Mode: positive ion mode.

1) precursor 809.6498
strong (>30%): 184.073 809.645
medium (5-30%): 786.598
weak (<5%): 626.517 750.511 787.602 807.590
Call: Tentatively the lipid SM 42:4;O2 (C47H89N2O6P, [M+H]+). This scan alone may not settle the call. RT = 422 s.
Peak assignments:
- m/z 809.645 C47H90N2O6P+ (precursor)
- m/z 184.073 C5H15NO4P+

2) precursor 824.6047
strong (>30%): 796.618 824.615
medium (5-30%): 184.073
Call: Best ion formula, uncertain: C47H85NO8P+. The selected precursor is its M+2 isotope peak. RT = 433 s

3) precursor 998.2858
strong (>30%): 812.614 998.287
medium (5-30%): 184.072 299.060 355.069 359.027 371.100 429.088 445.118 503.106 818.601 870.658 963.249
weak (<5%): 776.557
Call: Likely siloxane background ion. This scan alone may not settle the call. RT = 438 s

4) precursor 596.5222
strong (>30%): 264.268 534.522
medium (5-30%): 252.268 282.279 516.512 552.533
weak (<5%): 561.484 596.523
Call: Best ion formula, uncertain: C36H70NO5+. RT = 439 s.
Peak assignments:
- m/z 596.523 C36H70NO5+ (precursor)
- m/z 561.484 C36H65O4+ (H2O + NH3 lost)
- m/z 552.533 C35H70NO3+ (CO2 lost)
- m/z 534.522 C35H68NO2+ (CH2O3 lost)
- m/z 516.512 C35H66NO+ (CH4O4 lost)
- m/z 282.279 C18H36NO+
- m/z 264.268 C18H34N+
- m/z 252.268 C17H34N+

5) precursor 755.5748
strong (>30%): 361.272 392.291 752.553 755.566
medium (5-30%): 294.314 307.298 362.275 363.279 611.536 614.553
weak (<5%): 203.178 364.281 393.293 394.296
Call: Best ion formula, uncertain: C42H80N2O7P+. RT = 440 s

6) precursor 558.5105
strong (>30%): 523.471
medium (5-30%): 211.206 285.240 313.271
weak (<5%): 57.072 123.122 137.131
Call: Best ion formula, uncertain: C33H68NO5+. RT = 446 s.
Peak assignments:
- m/z 523.471 C33H63O4+ (H2O + NH3 lost)
- m/z 313.271 C19H37O3+
- m/z 285.240 C17H33O3+
- m/z 211.206 C14H27O+

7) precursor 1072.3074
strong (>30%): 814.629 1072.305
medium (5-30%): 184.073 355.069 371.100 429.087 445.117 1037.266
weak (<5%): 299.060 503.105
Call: Likely siloxane background ion. This scan alone may not settle the call. RT = 464 s

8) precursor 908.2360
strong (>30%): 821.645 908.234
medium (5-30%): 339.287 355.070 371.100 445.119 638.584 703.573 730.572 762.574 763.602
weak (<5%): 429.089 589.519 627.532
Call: Likely siloxane background ion. This scan alone may not settle the call. RT = 474 s

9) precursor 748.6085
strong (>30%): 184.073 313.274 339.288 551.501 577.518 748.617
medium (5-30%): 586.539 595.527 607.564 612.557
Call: Candidate ion formulas, none certain: C45H82NO7+ (96% of fragment height). Top candidate: [M+H]+ of C45H81NO7. Assuming C45H82NO7+: main product ions: 612.557 C37H74NO5+, 607.564 C39H75O4+, 595.527 C37H71O5+, 586.539 C35H72NO5+, 577.518 C37H69O4+, 551.501 C35H67O4+, 339.288 C21H39O3+, 313.274 C19H37O3+. RT = 477 s

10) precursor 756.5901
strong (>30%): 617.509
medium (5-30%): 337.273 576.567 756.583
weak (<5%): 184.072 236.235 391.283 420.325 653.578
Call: Best ion formula, uncertain: C43H83NO7P+. RT = 483 s

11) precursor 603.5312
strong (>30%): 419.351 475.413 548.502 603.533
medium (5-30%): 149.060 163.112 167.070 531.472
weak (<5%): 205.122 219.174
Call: Best ion formula, uncertain: C39H71O4+. RT = 490 s.
Peak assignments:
- m/z 603.533 C39H71O4+ (precursor)
- m/z 531.472 C35H63O3+ (C4H8O lost)
- m/z 475.413 C31H55O3+ (C8H16O lost)
- m/z 419.351 C27H47O3+ (C12H24O lost)
- m/z 219.174 C15H23O+
- m/z 205.122 C13H17O2+
- m/z 167.070 C9H11O3+
- m/z 163.112 C11H15O+
- m/z 149.060 C9H9O2+

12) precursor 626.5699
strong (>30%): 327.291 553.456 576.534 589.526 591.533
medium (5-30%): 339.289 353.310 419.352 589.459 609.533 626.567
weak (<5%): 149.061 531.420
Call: The ion is C38H76NO5+. Likely class: Glycerolipids. This scan alone may not settle the call. RT = 496 s.
Peak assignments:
- m/z 626.567 C38H76NO5+ (precursor)
- m/z 591.533 C38H71O4+ (H2O + NH3 lost)
- m/z 576.534 C37H70NO3+ (CH6O2 lost)
- m/z 339.289 C21H39O3+
- m/z 327.291 C20H39O3+

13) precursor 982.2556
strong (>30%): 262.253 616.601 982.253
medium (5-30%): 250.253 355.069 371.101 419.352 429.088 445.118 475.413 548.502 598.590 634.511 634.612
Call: Likely siloxane background ion. This scan alone may not settle the call. RT = 502 s

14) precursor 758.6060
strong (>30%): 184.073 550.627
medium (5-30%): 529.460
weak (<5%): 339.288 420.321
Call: Best ion formula, uncertain: C43H85NO7P+. RT = 505 s.
Peak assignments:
- m/z 550.627 C38H80N+
- m/z 339.288 C21H39O3+
- m/z 184.073 C5H15NO4P+

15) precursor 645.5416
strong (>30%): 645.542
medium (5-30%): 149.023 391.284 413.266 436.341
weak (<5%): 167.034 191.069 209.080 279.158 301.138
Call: The ion is C39H74NaO5+. Another ion of the same compound would help confirm this. RT = 512 s

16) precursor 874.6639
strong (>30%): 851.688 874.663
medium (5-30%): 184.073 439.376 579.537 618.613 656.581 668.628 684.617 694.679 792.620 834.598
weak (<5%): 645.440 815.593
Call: Best ion formula, uncertain: C50H94NNaO7P+. Another ion of the same compound would help confirm this. Much of the strong signal is not assigned to this ion. RT = 525 s

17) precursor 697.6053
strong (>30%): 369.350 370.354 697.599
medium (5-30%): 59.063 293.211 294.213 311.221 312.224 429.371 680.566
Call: Candidate ion formulas, none certain: C41H81N2O6+ (87% of fragment height). RT = 528 s

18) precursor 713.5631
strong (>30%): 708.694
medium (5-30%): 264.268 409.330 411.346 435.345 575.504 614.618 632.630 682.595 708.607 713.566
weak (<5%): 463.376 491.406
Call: Best ion formula, uncertain: C43H78NaO6+. Another ion of the same compound would help confirm this. Much of the strong signal is not assigned to this ion. RT = 537 s

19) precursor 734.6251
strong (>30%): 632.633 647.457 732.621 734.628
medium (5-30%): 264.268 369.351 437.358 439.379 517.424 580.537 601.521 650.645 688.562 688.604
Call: Best ion formula, uncertain: C45H84NO6+. RT = 540 s

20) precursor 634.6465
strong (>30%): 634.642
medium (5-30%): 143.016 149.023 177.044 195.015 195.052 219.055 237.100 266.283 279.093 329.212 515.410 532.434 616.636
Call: Losses from the precursor: H2O to 616.636. RT = 547 s

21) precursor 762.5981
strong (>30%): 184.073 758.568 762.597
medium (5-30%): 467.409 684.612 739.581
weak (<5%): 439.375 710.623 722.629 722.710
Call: Best ion formula, uncertain: C42H85NO8P+. Much of the strong signal is not assigned to this ion. RT = 548 s

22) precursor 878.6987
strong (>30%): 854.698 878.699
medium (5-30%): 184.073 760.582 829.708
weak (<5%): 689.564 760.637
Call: Best ion formula, uncertain: C52H97NO7P+. RT = 551 s

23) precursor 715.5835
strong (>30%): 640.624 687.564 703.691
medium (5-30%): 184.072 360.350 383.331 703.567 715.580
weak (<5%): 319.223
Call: The ion is C43H80NaO6+. Another ion of the same compound would help confirm this. Much of the strong signal is not assigned to this ion. RT = 555 s

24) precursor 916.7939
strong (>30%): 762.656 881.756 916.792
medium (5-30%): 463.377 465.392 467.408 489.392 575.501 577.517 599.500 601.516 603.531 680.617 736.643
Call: Best ion formula, uncertain: C57H106NO7+. Likely class: Glycerolipids. RT = 567 s.
Peak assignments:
- m/z 916.792 C57H106NO7+ (precursor)
- m/z 881.756 C57H101O6+ (H2O + NH3 lost)
- m/z 762.656 C47H88NO6+ (C10H18O lost)
- m/z 736.643 C45H86NO6+ (C12H20O lost)
- m/z 680.617 C42H82NO5+
- m/z 603.531 C39H71O4+
- m/z 601.516 C39H69O4+
- m/z 599.500 C39H67O4+
- m/z 577.517 C37H69O4+
- m/z 575.501 C37H67O4+
- m/z 489.392 C31H53O4+
- m/z 467.408 C29H55O4+
- m/z 465.392 C29H53O4+
- m/z 463.377 C29H51O4+

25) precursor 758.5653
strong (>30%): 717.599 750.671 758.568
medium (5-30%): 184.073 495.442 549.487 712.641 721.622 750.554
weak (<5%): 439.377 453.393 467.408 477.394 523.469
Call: Best ion formula, uncertain: C42H81NO8P+. Much of the strong signal is not assigned to this ion. RT = 572 s

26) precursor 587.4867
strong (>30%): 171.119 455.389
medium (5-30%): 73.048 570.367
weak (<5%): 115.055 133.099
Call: Candidate ion formulas, none certain: C38H67O2S+ (73% of fragment height). RT = 573 s

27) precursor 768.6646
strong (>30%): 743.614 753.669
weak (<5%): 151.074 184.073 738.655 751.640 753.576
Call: Best ion formula, uncertain: C53H86NO2+. This scan alone may not settle the call. Much of the strong signal is not assigned to this ion. RT = 574 s

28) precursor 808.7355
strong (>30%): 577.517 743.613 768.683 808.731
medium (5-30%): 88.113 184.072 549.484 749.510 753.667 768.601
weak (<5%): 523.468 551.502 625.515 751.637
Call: Best ion formula, uncertain: C50H98NO6+. RT = 575 s

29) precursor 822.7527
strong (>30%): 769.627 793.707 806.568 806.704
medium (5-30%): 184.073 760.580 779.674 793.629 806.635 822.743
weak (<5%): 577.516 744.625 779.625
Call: Best ion formula, uncertain: C51H100NO6+. Much of the strong signal is not assigned to this ion. RT = 577 s

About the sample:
This injection: run type: pooled QC
Study: Metabolomics Workbench ST000668 - GNPS - Diet manipulation on the lipidome
Tags: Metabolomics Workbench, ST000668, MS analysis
